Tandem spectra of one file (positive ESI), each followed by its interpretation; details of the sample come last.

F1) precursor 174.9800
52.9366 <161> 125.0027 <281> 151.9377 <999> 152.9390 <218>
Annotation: Reads as inorganic or metal-containing ion. tR 0.3 min.

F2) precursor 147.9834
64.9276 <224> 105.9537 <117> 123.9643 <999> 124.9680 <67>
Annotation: Reads as inorganic or metal-containing ion. tR 2.5 min.

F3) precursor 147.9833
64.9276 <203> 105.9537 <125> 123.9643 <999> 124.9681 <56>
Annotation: Reads as inorganic or metal-containing ion. tR 4.3 min.

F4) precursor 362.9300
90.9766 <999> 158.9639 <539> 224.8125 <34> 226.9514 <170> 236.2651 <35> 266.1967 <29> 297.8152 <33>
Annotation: Probably not a sample metabolite as such: salt cluster ion, C2H9O10SNa6+. tR 5.1 min.

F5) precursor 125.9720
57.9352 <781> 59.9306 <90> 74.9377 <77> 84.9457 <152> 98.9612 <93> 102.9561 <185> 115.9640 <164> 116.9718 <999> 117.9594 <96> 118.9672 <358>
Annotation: Reads as inorganic or metal-containing ion. tR 6.0 min.

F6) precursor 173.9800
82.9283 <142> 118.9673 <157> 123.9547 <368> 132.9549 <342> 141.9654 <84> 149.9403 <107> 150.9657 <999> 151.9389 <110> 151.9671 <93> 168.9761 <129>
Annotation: Reads as inorganic or metal-containing ion. tR 6.0 min.

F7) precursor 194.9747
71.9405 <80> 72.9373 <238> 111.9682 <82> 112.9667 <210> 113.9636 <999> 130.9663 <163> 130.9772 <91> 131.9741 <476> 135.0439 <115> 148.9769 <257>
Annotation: Reads as inorganic or metal-containing ion. tR 6.0 min.

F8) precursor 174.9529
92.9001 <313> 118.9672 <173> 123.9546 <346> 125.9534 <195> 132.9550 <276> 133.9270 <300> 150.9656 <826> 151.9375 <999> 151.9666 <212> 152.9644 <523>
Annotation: Reads as inorganic or metal-containing ion. tR 6.1 min.

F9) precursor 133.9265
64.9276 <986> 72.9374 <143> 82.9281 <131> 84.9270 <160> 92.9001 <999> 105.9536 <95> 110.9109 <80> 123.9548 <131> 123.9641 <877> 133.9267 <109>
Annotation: Reads as inorganic or metal-containing ion. tR 6.2 min.

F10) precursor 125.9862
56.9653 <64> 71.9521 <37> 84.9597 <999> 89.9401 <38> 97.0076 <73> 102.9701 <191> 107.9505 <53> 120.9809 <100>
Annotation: Probably not a sample metabolite as such: calcium adduct ion, CaC3H4NO2+. tR 8.6 min.

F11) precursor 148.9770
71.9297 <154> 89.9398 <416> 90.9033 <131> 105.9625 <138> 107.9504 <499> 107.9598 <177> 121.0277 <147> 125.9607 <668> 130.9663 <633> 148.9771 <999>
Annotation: Reads as inorganic or metal-containing ion. tR 9.9 min.

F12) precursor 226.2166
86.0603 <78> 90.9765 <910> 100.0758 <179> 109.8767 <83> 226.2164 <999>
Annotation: Ion formula C14H28NO+; adduct and structure open. A better scan would help confirm this. tR 10.2 min.

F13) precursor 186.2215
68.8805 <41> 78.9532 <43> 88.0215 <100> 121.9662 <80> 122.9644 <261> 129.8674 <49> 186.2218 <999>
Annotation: Ion formula probably C12H28N+. tR 10.3 min.

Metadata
Mass spectrometer: Q Exactive
Method: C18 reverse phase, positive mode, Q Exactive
Run type: blank
Project: CMI - SEED - Cecum Metabolomics
